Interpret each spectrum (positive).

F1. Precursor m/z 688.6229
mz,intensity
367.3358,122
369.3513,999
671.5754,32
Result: Formula candidates: C44H82NO4+ 0.63. If C44H82NO4+: main product ions: 369.3513 C27H45+, 367.3358 C27H43+. RT 619 s.

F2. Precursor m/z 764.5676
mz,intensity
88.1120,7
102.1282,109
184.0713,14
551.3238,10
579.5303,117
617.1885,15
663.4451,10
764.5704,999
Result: Small ions: 102.1282 C6H16N+, 88.1120 C5H14N+. RT 682 s.

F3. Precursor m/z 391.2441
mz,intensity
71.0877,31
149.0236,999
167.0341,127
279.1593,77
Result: Formula candidates: C23H35O5+ 0.44. RT 1053 s.

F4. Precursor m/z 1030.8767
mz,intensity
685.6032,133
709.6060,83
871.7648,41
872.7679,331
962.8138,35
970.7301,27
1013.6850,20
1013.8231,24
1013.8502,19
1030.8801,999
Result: Best ion formula, uncertain: C67H116NO6+. Likely class: Glycerolipids. (p = 0.76). RT 651 s.
Annotated peaks: 685.6032 C44H79NO4+•; 871.7648 C55H101NO6+•; 872.7679 C55H102NO6+ loss of C12H14; 962.8138 C62H108NO6+ loss of C5H8; 1013.8502 C67H113O6+ loss of NH3; 1030.8801 C67H116NO6+ precursor

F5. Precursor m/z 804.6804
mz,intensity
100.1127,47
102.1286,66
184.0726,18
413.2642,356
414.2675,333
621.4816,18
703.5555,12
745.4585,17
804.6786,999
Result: Small ions: 102.1286 C6H16N+, 100.1127 C6H14N+. RT 526 s.

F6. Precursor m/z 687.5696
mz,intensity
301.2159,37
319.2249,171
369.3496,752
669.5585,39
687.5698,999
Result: Formula candidates: C47H75O3+ 0.64. Top candidate: [M+H]+ of C47H74O3. If C47H75O3+: fragment formulas: 669.5585 C47H73O2+, 369.3496 C27H45+, 319.2249 C20H31O3+, 301.2159 C20H29O2+. RT 511 s.

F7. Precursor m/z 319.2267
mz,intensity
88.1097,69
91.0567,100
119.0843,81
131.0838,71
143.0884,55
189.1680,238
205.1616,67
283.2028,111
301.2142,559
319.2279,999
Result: Ion formula C20H31O3+; adduct and structure open. RT 511 s.

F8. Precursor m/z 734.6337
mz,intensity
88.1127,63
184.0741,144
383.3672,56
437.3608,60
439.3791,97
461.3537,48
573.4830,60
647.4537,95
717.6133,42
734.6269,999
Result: Precursor loses NH3 to 717.6133. Small ions: 88.1127 C5H14N+. RT 539 s.

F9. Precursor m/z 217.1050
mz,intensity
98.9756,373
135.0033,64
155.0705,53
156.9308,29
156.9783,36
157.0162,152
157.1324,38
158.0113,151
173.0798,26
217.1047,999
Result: No annotation. RT 708 s.

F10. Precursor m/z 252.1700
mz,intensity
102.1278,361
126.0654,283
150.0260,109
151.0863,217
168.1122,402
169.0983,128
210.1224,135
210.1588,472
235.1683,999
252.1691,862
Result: Small ions: 126.0654 C5H8N3O+, 102.1278 C6H16N+. Formula candidates: C13H22N3O2+ 0.22. RT 1168 s.

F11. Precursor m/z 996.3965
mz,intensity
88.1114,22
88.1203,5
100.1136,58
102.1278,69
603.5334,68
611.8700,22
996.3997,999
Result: Small ions: 102.1278 C6H16N+, 88.1114 C5H14N+. RT 627 s.

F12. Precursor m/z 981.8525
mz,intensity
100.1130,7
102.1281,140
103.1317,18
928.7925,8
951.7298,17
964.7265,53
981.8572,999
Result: Small ions: 102.1281 C6H16N+, 100.1130 C6H14N+. RT 608 s.

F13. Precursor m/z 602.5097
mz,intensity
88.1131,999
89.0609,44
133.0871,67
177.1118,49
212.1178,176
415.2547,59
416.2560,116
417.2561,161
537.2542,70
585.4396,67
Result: Small ions: 88.1131 C5H14N+. Formula candidates: C38H68NO4+ 0.38. RT 805 s.

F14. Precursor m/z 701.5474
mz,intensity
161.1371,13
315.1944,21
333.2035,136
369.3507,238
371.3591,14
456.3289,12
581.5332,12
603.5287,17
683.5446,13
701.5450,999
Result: Best ion formula, uncertain: C47H73O4+. Likely class: Steroids and steroid derivatives. A better scan would help confirm this. (p = 0.89). RT 514 s.
Annotated peaks: 315.1944 C20H27O3+; 333.2035 C20H29O4+; 369.3507 C27H45+; 701.5450 C47H73O4+ precursor

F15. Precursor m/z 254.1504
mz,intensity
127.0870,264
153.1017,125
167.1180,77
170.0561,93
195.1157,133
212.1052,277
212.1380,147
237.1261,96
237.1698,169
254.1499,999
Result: Precursor loses NH3 to 237.1261, C3H6 to 212.1052. Small ions: 127.0870 C6H11N2O+. RT 1142 s.

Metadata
Organism or sample type: Rattus norvegicus
Study design: Plasma metabolomics of rats selected for high or low response to training (HRT, LRT) or high or low intrinsic running capacity (HCR, LCR). Aged rats were trained or left untrained, and young, mature and old animals were compared.
Material: plasma
Method: RP LC-QTOF
Dataset: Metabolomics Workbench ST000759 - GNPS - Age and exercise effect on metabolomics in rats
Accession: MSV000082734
